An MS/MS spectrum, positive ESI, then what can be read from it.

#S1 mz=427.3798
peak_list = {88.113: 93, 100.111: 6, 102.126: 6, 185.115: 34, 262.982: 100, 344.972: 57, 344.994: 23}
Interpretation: Small ions: 100.111 C6H14N+, 88.113 C5H14N+. Formula: undetermined. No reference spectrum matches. Elutes at 12.6 min.

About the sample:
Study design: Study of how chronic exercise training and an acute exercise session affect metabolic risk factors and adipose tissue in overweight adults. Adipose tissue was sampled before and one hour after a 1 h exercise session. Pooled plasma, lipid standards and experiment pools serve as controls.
Sample: material: lipid standards; method: QTOF positive mode; run type: standard
Data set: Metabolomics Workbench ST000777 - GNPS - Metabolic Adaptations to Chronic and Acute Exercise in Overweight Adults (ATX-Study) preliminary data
